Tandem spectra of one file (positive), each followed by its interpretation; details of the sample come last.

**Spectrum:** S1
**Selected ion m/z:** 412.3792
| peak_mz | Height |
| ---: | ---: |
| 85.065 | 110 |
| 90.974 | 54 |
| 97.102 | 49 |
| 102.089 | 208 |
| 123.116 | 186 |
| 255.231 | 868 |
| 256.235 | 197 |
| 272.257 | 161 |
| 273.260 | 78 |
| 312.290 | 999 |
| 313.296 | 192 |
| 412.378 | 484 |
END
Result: Composition C25H50NO3+; not identified further. A better scan would help confirm this. Retention time: 7.2 min.

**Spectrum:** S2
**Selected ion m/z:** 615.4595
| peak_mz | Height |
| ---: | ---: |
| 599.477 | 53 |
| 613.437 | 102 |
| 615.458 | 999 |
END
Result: Tentative composition C36H64NaO6+. A better scan would help confirm this. Retention time: 9.2 min.

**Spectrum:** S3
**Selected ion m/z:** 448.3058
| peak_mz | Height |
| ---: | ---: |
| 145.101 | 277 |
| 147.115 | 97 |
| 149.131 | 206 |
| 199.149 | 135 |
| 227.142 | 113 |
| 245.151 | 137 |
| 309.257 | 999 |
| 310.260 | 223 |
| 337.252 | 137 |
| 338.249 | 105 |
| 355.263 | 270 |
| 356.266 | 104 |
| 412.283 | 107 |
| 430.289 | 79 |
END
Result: Precursor loses 2 H2O to 412.283. Fragments with one fitting formula: 149.131 C11H17+, 147.115 C11H15+, 145.101 C11H13+. No formula scored well. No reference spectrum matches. Retention time: 5.6 min.

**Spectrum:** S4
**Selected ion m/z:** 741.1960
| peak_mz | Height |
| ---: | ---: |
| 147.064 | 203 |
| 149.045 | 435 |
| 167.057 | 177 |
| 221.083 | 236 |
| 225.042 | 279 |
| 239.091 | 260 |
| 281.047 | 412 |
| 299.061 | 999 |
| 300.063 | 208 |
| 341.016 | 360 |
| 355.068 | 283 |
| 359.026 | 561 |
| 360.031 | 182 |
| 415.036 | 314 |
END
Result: Reads as siloxane background ion. Retention time: 10.6 min.

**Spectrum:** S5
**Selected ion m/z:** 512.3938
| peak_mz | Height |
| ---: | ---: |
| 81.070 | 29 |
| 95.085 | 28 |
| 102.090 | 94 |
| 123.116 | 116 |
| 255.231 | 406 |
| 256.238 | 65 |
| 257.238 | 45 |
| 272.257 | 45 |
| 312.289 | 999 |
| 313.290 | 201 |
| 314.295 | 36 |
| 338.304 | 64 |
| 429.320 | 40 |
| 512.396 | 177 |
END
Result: Likely formula C29H53NO6 ([M+H]+, ion C29H54NO6+). Retention time: 7.3 min.
Peak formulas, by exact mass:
  123.116: C9H15+
  255.231: C16H31O2+
  272.257: C16H34NO2+
  312.289: C19H38NO2+
  338.304: C21H40NO2+
  512.396: precursor
Ranked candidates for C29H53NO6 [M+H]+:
  CCCCCCCCCCCCCC(=O)OCCN1C(C)(C)CC(OC(=O)CCC(=O)O)CC1(C)C (in silico) 0.17
  none of these 0.83

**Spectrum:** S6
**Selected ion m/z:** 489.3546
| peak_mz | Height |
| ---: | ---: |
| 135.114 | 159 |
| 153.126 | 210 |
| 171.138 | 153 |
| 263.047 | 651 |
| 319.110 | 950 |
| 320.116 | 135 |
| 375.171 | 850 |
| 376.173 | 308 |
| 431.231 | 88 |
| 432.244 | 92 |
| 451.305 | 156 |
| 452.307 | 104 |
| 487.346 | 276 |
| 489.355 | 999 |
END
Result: Fragments with one fitting formula: 171.138 C10H19O2+. No formula scored well. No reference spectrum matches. Retention time: 8.4 min.

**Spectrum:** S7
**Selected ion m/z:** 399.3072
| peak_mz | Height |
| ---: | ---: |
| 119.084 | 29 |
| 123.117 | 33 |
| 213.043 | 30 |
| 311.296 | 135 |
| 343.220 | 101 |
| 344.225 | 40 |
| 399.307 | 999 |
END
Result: Fragments with one fitting formula: 123.117 C9H15+, 119.084 C9H11+. No formula scored well. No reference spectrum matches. Retention time: 8.2 min.

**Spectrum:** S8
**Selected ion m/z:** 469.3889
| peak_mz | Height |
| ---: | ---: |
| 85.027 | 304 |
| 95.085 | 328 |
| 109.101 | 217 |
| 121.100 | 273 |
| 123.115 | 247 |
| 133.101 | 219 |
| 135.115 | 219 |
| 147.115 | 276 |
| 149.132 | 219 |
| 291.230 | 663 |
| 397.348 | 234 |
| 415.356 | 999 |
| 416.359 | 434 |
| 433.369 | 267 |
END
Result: Tentative composition C28H53O5+. A better scan would help confirm this. Retention time: 9.0 min.
Peak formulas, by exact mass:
  85.027: C4H5O2+
  95.085: C7H11+
  109.101: C8H13+
  121.100: C9H13+
  123.115: C9H15+
  133.101: C10H13+
  135.115: C10H15+
  147.115: C11H15+
  149.132: C11H17+
  415.356: C28H47O2+ (loss of 3 H2O)

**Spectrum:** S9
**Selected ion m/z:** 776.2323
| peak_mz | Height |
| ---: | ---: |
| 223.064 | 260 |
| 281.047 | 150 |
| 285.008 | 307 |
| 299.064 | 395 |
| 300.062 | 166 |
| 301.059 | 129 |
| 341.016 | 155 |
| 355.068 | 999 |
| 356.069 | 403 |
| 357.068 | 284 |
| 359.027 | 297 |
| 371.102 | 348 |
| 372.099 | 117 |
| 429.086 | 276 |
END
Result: Reads as siloxane background ion. Retention time: 10.6 min.

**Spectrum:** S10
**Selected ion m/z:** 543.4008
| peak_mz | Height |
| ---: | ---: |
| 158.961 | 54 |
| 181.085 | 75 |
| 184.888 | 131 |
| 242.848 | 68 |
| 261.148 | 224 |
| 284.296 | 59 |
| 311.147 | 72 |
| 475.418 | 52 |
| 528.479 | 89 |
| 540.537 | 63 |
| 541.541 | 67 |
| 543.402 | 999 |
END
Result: Tentative composition C32H56NaO5+. Another ion of the same compound would help confirm this. Retention time: 9.7 min.

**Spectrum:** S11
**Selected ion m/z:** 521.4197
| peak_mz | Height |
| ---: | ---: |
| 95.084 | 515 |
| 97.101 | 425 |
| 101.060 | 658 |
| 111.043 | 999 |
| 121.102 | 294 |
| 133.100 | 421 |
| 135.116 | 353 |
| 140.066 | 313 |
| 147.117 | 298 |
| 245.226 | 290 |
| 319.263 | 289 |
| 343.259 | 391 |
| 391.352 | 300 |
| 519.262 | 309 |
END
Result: Tentative composition C32H57O5+. A better scan would help confirm this. Retention time: 9.0 min.

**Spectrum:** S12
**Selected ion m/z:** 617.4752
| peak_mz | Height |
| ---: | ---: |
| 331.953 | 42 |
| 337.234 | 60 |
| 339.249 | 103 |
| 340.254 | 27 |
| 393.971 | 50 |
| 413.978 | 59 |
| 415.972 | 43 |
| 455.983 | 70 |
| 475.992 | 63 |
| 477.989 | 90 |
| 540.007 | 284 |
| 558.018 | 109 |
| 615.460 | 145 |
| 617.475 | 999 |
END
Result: Tentative composition C36H66NaO6+. A better scan would help confirm this. Retention time: 9.6 min.

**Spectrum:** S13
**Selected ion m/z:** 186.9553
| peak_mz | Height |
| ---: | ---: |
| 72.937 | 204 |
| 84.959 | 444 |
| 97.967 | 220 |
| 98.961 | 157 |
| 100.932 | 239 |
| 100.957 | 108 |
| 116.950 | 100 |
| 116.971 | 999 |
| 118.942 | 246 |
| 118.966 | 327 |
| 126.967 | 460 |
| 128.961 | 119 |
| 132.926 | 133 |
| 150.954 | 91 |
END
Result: Reads as inorganic or metal-containing ion. Retention time: 13.4 min.

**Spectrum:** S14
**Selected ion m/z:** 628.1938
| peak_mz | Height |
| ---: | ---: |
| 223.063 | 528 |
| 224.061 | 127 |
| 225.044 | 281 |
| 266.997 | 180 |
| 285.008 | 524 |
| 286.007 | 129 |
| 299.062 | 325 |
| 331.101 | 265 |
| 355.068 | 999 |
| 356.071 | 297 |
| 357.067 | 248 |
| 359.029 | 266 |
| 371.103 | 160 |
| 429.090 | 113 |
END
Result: Reads as siloxane background ion. Retention time: 9.6 min.

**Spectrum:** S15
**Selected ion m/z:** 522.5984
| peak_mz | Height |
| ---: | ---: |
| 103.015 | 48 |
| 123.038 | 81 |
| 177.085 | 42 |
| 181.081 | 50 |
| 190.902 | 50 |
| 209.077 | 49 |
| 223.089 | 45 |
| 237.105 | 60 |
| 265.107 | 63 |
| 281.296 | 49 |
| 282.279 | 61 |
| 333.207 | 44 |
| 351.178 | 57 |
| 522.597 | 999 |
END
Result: Tentative composition C36H76N+. A better scan would help confirm this. Retention time: 11.6 min.

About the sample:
Species: Homo sapiens
Instrument: maXis
Preparation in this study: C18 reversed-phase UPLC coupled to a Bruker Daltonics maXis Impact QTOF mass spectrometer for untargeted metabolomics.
Study design: Untargeted metabolomics of human fecal and plasma samples, a subset of two larger datasets, matched between the two sample types.
Sample metadata: method: C18 RP-UPLC, Bruker maXis Impact
Project: ONR Fecal match - ONR Plasma match
Repository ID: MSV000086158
